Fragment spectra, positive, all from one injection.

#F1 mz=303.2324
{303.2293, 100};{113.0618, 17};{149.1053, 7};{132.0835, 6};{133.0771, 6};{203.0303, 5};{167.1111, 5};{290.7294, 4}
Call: Tentative composition C20H31O2+. This scan alone may not settle the call. Observed at 7.2 min.

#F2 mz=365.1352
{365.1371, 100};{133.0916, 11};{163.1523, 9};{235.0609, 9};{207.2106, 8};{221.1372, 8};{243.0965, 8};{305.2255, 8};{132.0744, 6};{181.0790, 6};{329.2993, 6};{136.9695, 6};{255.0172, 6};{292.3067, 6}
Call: Tentative composition C20H22NaO5+. Another ion of the same compound would help confirm this. Observed at 7.2 min.

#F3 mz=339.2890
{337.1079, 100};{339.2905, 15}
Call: Tentative composition C21H39O3+. This scan alone may not settle the call. Some main peaks are unassigned, so the spectrum may be mixed. Observed at 7.4 min.

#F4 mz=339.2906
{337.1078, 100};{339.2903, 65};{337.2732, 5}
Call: Tentative composition C21H39O3+. This scan alone may not settle the call. Observed at 7.4 min.

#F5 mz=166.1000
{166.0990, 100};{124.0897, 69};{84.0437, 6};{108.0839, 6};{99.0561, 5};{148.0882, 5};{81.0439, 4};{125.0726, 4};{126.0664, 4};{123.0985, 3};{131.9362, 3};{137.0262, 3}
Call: Losses from the precursor: C2H2O to 124.0897. Small ions: 99.0561 C4H7N2O+. Observed at 7.4 min.

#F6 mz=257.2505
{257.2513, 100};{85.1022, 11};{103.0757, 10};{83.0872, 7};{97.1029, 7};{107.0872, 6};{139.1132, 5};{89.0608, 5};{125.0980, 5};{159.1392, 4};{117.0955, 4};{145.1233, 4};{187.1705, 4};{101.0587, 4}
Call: Small ions: 159.1392 C9H19O2+, 145.1233 C8H17O2+, 89.0608 C4H9O2+, 85.1022 C6H13+. Observed at 7.5 min.

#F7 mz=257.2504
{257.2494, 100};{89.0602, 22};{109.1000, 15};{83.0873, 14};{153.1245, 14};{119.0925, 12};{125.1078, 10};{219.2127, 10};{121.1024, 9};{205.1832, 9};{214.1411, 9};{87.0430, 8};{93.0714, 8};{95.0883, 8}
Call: Unknown. Observed at 7.5 min.

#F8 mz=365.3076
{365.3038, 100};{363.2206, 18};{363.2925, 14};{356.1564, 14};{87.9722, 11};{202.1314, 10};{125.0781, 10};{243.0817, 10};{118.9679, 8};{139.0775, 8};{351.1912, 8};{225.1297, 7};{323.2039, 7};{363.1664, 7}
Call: Tentative composition C23H41O3+. This scan alone may not settle the call. Observed at 7.5 min.

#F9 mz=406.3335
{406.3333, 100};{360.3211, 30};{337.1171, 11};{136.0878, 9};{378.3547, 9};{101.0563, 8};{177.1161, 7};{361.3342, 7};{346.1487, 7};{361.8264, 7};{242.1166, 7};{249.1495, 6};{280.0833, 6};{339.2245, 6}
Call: Ion formula C25H44NO3+; adduct and structure open. This scan alone may not settle the call. Observed at 7.6 min.

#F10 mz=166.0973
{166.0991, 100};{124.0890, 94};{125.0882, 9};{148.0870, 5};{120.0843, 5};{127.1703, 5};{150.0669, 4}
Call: Ranked ion formulas (unconfirmed): C8H12N3O+ (score 0.85, explains 68%). The first would be C8H11N3O as [M+H]+. If C8H12N3O+: fragments: 150.0669 C7H8N3O+, 148.0870 C8H10N3+. Observed at 7.6 min.

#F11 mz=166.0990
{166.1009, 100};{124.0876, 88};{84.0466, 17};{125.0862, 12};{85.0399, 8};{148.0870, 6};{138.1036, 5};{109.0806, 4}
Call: Losses from the precursor: C2H2O to 124.0876. Ranked ion formulas (unconfirmed): C8H12N3O+ (score 0.51, explains 64%). The first would be C8H11N3O as [M+H]+. If C8H12N3O+: fragments: 148.0870 C8H10N3+, 138.1036 C7H12N3+, 124.0876 C6H10N3+, 85.0399 C3H5N2O+. Observed at 7.7 min.

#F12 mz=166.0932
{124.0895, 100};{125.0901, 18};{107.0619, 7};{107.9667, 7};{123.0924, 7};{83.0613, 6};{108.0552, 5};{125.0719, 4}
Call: No confident match or formula. Observed at 7.7 min.

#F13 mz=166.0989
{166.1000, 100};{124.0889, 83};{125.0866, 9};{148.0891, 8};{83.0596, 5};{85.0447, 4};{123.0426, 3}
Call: Losses from the precursor: C2H2O to 124.0889. Ranked ion formulas (unconfirmed): C8H12N3O+ (score 0.59, explains 51%). The first would be C8H11N3O as [M+H]+. Observed at 7.8 min.

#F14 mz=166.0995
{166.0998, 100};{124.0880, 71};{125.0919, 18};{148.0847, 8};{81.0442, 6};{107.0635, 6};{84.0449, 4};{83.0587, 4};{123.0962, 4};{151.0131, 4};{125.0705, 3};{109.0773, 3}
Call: Losses from the precursor: C2H2O to 124.0880. Small ions: 84.0449 C4H6NO+. Observed at 7.9 min.

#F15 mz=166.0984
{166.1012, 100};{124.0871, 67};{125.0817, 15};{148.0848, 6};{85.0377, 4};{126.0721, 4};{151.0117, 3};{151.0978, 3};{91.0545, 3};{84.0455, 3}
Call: Losses from the precursor: C2H2O to 124.0871. Ranked ion formulas (unconfirmed): C8H12N3O+ (score 0.50, explains 41%). Observed at 7.9 min.

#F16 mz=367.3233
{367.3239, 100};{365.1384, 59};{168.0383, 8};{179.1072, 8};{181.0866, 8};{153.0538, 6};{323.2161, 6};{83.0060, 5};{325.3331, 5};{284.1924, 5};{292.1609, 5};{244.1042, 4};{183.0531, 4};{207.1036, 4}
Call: Tentative composition C23H43O3+. This scan alone may not settle the call. Observed at 8.0 min.

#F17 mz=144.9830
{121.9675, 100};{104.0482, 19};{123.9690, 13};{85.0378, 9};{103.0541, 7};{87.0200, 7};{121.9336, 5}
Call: Tentative composition C2H7ClO3P+. This scan alone may not settle the call. Some main peaks are unassigned, so the spectrum may be mixed. Observed at 8.1 min.

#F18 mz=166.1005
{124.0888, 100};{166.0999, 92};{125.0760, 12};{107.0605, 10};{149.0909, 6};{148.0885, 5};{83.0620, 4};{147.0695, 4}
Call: Losses from the precursor: C2H2O to 124.0888. Observed at 8.2 min.

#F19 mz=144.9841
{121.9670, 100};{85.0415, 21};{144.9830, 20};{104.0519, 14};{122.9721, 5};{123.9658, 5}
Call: Tentative composition C5H2N2NaS+. This scan alone may not settle the call. Some main peaks are unassigned, so the spectrum may be mixed. Observed at 8.2 min.

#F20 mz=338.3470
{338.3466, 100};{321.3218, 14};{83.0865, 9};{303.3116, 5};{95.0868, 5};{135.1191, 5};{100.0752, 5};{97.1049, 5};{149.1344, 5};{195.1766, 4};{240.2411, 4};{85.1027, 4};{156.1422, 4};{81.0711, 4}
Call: Losses from the precursor: NH3 to 321.3218, H2O + NH3 to 303.3116. Small ions: 95.0868 C7H11+, 83.0865 C6H11+, 81.0711 C6H9+. Observed at 8.3 min.

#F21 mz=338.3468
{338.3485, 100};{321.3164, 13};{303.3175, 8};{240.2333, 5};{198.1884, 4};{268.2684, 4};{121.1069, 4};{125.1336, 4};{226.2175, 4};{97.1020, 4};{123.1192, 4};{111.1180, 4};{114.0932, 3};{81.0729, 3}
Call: Small ions: 125.1336 C9H17+, 111.1180 C8H15+, 97.1020 C7H13+. Observed at 8.3 min.

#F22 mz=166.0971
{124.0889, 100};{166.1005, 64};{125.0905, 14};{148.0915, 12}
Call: Ranked ion formulas (unconfirmed): C8H12N3O+ (score 0.15, explains 44%). Observed at 8.3 min.

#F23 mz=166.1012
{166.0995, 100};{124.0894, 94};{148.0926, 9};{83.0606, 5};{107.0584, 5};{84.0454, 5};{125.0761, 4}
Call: Losses from the precursor: C2H2O to 124.0894. Observed at 8.4 min.

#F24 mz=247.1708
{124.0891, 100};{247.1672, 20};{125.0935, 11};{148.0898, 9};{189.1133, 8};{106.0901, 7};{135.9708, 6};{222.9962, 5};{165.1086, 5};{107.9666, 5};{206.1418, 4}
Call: Tentative composition C16H23O2+. This scan alone may not settle the call. Observed at 8.5 min.

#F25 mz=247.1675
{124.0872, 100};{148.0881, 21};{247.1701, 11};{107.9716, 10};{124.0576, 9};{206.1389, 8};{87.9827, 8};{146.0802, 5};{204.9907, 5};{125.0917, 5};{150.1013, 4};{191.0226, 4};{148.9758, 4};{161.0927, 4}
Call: Tentative composition C12H19N6+. This scan alone may not settle the call. Observed at 8.5 min.
Peaks:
  124.0872 C6H10N3+
  148.0881 C8H10N3+
  206.1389 C10H16N5+

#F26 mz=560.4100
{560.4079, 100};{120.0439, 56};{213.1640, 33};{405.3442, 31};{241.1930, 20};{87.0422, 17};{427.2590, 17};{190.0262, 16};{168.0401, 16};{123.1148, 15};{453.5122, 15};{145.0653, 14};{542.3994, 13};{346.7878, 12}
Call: Tentative composition C37H54NO3+. This scan alone may not settle the call. Observed at 8.5 min.

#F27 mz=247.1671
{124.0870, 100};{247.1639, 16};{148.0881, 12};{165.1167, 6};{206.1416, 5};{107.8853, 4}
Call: Tentative composition C12H19N6+. Observed at 8.7 min.
Peaks:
  124.0870 C6H10N3+
  148.0881 C8H10N3+
  206.1416 C10H16N5+
  247.1639 C12H19N6+ precursor

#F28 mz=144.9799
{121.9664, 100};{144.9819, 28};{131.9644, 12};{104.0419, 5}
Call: Likely inorganic or metal-containing ion. Observed at 8.7 min.

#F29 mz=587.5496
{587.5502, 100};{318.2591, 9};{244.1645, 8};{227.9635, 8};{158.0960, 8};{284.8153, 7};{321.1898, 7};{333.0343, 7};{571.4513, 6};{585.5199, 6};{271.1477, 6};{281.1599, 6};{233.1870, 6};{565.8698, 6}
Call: Tentative composition C36H72N2NaO2+. Another ion of the same compound would help confirm this. Observed at 8.7 min.

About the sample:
Sample origin: Homo sapiens
Instrument: impact
Preparation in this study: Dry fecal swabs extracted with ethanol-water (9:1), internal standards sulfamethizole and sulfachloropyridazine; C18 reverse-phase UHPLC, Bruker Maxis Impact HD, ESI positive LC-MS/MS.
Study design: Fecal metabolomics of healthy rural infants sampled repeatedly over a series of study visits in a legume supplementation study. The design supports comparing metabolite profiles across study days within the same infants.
Run details: time: day 18; extract: ethanol-water (9:1); clinical group: healthy; material: feces; method: C18 reverse phase, ESI positive, Maxis Impact HD
Study: Malawi Legume Study
